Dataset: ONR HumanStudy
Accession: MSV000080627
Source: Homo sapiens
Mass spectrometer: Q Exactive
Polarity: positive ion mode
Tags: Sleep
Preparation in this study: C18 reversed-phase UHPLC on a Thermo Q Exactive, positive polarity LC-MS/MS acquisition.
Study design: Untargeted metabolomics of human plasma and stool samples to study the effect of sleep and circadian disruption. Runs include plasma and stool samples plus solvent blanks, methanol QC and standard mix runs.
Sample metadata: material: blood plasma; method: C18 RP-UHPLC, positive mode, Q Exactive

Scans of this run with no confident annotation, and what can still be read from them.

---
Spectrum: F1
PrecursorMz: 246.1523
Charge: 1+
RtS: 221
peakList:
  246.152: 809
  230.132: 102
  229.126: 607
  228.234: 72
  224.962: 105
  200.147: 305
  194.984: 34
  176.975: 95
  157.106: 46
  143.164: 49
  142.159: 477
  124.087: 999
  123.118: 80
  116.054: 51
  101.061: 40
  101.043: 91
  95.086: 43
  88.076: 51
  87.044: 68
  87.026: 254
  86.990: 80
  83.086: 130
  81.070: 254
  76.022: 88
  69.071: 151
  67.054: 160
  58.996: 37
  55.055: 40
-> Tentatively 2-octyl-1,3-thiazolidine-4-carboxylic acid, CCCCCCCCC1NC(C(=O)O)CS1 (C12H23NO2S, [M+H]+). Likely class: Carboxylic acids and derivatives. (p = 0.66).
Candidates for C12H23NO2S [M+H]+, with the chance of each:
- 2-octyl-1,3-thiazolidine-4-carboxylic acid, CCCCCCCCC1NC(C(=O)O)CS1, p=0.66
- 2-heptyl-2-methyl-1,3-thiazolidine-4-carboxylic acid, CCCCCCCC1(C)NC(C(=O)O)CS1, p=0.03
- none of these, p=0.31
Annotated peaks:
- 246.152 precursor
- 229.126 C12H21O2S+
- 200.147 C11H22NS+
- 142.159 C9H20N+
- 123.118 C9H15+
- 116.054 C5H10NS+
- 101.061 C5H9O2+
- 101.043 C5H9S+
- 95.086 C7H11+
- 88.076 C4H10NO+
- 87.044 C4H7O2+
- 87.026 C4H7S+
- 86.990 C3H3OS+
- 83.086 C6H11+
- 81.070 C6H9+
- 76.022 C2H6NS+
- 69.071 C5H9+
- 67.054 C5H7+
- 55.055 C4H7+

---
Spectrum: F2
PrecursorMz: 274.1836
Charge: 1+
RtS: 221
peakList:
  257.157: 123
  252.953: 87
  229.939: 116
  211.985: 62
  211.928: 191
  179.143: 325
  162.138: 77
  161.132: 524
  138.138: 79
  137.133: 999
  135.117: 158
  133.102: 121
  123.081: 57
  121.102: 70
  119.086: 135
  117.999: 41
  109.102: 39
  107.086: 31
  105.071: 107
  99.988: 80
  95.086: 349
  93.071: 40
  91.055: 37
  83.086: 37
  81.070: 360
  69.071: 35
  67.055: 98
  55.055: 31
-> Ion formula probably C14H28NO2S+. (p = 0.65).
Annotated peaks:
- 257.157 C14H25O2S+
- 179.143 C12H19O+
- 161.132 C12H17+
- 137.133 C10H17+
- 135.117 C10H15+
- 133.102 C10H13+
- 123.081 C8H11O+
- 119.086 C9H11+
- 95.086 C7H11+
- 81.070 C6H9+
- 67.055 C5H7+

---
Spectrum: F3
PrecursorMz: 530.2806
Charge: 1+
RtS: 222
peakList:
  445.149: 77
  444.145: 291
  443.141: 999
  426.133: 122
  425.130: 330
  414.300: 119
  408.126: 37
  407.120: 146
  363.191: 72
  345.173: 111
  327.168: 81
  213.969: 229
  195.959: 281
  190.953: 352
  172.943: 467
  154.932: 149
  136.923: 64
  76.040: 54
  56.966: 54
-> Ion formula probably C26H44NO8S+. This scan alone may not settle the call. Much of the strong signal is not assigned to this ion.

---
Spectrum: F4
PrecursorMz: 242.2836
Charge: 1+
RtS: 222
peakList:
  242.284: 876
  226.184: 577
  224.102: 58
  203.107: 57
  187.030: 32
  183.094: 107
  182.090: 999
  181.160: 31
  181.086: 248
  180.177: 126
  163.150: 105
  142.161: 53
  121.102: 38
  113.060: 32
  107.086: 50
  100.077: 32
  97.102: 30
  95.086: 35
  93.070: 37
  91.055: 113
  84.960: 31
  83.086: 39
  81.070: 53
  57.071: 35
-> Ion formula probably C16H36N+. Much of the strong signal is not assigned to this ion.

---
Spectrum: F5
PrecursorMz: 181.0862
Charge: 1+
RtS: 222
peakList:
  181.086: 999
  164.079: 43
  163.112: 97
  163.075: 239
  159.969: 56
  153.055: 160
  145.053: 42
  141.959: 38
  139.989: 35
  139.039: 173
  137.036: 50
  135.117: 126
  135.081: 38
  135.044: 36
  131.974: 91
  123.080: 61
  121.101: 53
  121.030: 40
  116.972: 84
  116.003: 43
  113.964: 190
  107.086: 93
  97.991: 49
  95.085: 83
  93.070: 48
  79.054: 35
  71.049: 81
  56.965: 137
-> Composition C10H13O3+; not identified further.

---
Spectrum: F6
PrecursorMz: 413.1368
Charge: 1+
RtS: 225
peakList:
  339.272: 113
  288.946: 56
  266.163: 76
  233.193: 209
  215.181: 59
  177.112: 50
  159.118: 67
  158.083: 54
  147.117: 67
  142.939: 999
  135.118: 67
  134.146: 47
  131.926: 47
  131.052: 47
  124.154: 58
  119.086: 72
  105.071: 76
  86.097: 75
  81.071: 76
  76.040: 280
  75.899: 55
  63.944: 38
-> Low-mass fragments fit 147.117 C11H15+, 135.118 C10H15+, 119.086 C9H11+, 105.071 C8H9+, 86.097 C5H12N+, 81.071 C6H9+, 76.040 C2H6NO2+.

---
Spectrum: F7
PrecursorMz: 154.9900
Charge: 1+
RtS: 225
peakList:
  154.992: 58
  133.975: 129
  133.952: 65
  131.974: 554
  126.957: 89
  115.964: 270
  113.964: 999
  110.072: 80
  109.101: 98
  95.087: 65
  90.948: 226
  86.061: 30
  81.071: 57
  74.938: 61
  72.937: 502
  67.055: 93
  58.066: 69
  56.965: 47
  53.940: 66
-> Likely inorganic or metal-containing ion. (p = 0.80)

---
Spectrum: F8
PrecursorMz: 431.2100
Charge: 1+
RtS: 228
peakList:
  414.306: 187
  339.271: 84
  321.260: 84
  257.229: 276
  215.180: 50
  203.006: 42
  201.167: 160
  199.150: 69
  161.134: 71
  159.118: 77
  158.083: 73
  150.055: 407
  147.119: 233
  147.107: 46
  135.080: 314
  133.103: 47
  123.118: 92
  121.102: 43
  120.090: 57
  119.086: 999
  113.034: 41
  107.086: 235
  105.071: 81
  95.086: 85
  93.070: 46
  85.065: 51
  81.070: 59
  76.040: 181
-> Low-mass fragments fit 119.086 C9H11+, 107.086 C8H11+, 105.071 C8H9+, 95.086 C7H11+, 85.065 C5H9O+, 81.070 C6H9+, 76.040 C2H6NO2+.

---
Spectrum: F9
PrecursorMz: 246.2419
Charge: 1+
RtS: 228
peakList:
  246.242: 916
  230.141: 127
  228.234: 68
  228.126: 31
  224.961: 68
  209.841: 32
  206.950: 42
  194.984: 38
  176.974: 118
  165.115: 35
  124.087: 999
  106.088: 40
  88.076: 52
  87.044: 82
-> Ion formula probably C14H32NO2+.

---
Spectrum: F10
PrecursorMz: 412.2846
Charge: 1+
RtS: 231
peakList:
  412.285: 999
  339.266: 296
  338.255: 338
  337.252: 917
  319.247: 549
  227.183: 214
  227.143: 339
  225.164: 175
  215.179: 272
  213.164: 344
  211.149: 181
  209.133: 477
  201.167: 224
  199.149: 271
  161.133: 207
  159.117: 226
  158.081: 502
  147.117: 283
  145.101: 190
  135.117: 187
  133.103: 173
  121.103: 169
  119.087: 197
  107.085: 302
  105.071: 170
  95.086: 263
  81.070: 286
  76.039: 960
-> Likely formula C26H41NO5 ([M+H-2H2O]+, ion C26H38NO3+). (p = 0.89).
Annotated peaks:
- 412.285 precursor
- 339.266 C24H35O+
- 337.252 C24H33O+
- 227.143 C16H19O+
- 225.164 C17H21+
- 215.179 C16H23+
- 213.164 C16H21+
- 211.149 C16H19+
- 209.133 C16H17+
- 199.149 C15H19+
- 161.133 C12H17+
- 159.117 C12H15+
- 158.081 C7H12NO3+
- 147.117 C11H15+
- 145.101 C11H13+
- 135.117 C10H15+
- 107.085 C8H11+
- 95.086 C7H11+
- 81.070 C6H9+
- 76.039 C2H6NO2+

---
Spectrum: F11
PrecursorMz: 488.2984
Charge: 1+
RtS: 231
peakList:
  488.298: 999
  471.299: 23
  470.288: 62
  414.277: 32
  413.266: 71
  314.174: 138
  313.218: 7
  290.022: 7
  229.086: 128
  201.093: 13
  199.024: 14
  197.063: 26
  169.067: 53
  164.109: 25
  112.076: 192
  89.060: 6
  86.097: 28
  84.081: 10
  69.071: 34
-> Tentatively glycocholic acid, CC(CCC(=O)NCC(=O)O)C1CCC2C3C(O)CC4CC(O)CCC4(C)C3CC(O)C12C or a related isomer (C26H43NO6, [M+Na]+). (p = 0.59).
Candidates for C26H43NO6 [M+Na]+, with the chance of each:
- glycohyocholic acid, CC(CCC(=O)NCC(=O)O)C1CCC2C3C(O)C(O)C4CC(O)CCC4(C)C3CCC12C, p=0.08
- glycocholic acid, CC(CCC(=O)NCC(=O)O)C1CCC2C3C(O)CC4CC(O)CCC4(C)C3CC(O)C12C, p=0.08
- none of these, p=0.84
Annotated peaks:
- 488.298 precursor
- 470.288 C26H41NNaO5+
- 414.277 C26H38O4+•
- 413.266 C24H38NaO4+
- 314.174 C17H25NNaO3+
- 229.086 C14H13O3+
- 199.024 C8H7O6+
- 112.076 C6H10NO+
- 86.097 C5H12N+
- 84.081 C5H10N+
- 69.071 C5H9+

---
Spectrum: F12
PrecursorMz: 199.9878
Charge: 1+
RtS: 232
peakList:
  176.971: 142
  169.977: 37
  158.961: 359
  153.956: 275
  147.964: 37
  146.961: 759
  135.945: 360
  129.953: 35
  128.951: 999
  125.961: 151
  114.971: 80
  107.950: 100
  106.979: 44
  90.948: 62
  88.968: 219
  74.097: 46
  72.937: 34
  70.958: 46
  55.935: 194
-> Likely inorganic or metal-containing ion. (p = 0.80)

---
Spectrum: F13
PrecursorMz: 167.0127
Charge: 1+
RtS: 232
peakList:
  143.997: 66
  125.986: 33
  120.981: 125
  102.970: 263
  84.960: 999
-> Likely inorganic or metal-containing ion. (p = 0.80)

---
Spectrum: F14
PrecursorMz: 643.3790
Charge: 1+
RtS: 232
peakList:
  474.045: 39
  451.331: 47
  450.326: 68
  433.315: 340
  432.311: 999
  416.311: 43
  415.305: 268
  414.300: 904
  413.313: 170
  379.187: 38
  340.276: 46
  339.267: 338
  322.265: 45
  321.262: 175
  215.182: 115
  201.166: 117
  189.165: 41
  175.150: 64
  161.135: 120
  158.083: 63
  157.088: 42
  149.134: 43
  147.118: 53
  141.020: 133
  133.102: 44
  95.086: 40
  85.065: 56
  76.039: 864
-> Tentatively Glycochenodeoxycholic acid 3-glucuronide, CC(CCC(=O)NCC(=O)O)C1CCC2C3C(O)CC4CC(OC5OC(C(=O)O)C(O)C(O)C5O)CCC4(C)C3CCC12C or a related isomer (C32H51NO11, [M+NH4]+). Likely class: Steroids and steroid derivatives. (p = 0.52).
Candidates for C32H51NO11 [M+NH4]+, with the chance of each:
- Glycochenodeoxycholic acid 3-glucuronide, CC(CCC(=O)NCC(=O)O)C1CCC2C3C(O)CC4CC(OC5OC(C(=O)O)C(O)C(O)C5O)CCC4(C)C3CCC12C, p=0.33
- none of these, p=0.67
Annotated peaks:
- 451.331 C29H43N2O2+
- 432.311 C26H42NO4+
- 414.300 C26H40NO3+
- 339.267 C24H35O+
- 321.262 C17H37O5+
- 85.065 C5H9O+
- 76.039 C2H6NO2+

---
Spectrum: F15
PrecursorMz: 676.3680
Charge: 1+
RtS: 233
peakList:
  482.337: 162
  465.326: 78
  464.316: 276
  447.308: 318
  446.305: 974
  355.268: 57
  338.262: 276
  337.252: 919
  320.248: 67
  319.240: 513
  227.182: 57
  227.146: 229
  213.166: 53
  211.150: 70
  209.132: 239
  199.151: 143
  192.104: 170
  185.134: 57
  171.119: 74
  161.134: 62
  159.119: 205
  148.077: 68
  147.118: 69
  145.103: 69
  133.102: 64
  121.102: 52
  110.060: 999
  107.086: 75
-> Ion formula probably C36H54NO11+. (p = 0.55).
Annotated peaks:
- 482.337 C31H46O4+•
- 464.316 C30H42NO3+
- 446.305 C30H40NO2+
- 338.262 C24H34O+•
- 337.252 C24H33O+
- 319.240 C24H31+
- 209.132 C16H17+
- 147.118 C11H15+
- 133.102 C10H13+
- 121.102 C9H13+
- 110.060 C6H8NO+
- 107.086 C8H11+

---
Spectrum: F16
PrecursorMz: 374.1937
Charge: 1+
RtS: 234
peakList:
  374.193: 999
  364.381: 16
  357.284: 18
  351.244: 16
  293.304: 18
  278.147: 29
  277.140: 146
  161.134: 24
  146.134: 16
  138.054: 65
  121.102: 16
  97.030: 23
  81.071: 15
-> Likely formula C19H29NO5 ([M+Na]+, ion C19H29NNaO5+). (p = 0.85).
Annotated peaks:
- 374.193 precursor
- 277.140 C14H22NaO4+
- 138.054 C7H8NO2+
- 121.102 C9H13+
- 97.030 C5H5O2+
- 81.071 C6H9+

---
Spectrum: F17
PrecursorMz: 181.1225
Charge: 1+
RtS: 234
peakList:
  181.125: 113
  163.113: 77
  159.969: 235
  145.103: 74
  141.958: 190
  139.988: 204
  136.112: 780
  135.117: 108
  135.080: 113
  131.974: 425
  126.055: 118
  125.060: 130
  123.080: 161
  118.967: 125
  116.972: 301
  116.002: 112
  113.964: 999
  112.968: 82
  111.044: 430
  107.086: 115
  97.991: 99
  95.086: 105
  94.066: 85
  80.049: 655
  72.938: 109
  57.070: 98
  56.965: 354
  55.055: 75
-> Likely formula C11H16O2 ([M+H]+, ion C11H17O2+). Much of the strong signal is not assigned to this ion.

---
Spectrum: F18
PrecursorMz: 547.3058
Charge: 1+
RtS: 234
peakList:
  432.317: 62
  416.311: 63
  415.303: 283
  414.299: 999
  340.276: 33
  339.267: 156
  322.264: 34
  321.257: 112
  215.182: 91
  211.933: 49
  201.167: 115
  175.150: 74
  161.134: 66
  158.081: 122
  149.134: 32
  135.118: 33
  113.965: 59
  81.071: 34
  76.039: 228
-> Tentatively CC(CCC(=O)NCC(=O)O)C1CCC2C3C(O)CC4CC(OS(=O)(=O)O)CCC4(C)C3CCC12C or a related isomer (C26H43NO8S, [M+NH4]+). (p = 0.51).
Candidates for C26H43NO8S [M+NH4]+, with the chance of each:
- CC(CCC(=O)NCC(=O)O)C1CCC2C3C(O)CC4CC(OS(=O)(=O)O)CCC4(C)C3CCC12C, p=0.21
- glycodeoxycholic acid 3-sulfate, CC(CCC(=O)NCC(=O)O)C1CCC2C3CCC4CC(OS(=O)(=O)O)CCC4(C)C3CC(O)C12C, p=0.05
- glycochenodeoxycholic acid 7-sulfate, CC(CCC(=O)NCC(=O)O)C1CCC2C3C(OS(=O)(=O)O)CC4CC(O)CCC4(C)C3CCC12C, p=0.03
- none of these, p=0.71
Annotated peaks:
- 432.317 C23H46NO4S+
- 339.267 C24H35O+
- 215.182 C13H27S+
- 201.167 C12H25S+
- 175.150 C10H23S+
- 158.081 C7H12NO3+
- 113.965 C3NO2S+
- 76.039 C2H6NO2+

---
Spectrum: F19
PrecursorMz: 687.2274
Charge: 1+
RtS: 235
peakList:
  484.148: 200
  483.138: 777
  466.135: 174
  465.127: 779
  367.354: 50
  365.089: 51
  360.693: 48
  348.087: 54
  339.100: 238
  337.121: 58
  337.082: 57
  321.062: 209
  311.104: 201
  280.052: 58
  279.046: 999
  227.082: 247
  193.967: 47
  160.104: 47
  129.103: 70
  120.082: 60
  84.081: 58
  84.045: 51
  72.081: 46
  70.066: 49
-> Candidate ion formulas, none certain: C38H36N2NaO9+, score 0.09; C29H39N2O17+, score 0.08. Mass differences fit C8H13NO5 to 484.148. Low-mass fragments fit 129.103 C6H13N2O+, 120.082 C8H10N+, 84.081 C5H10N+, 84.045 C4H6NO+.
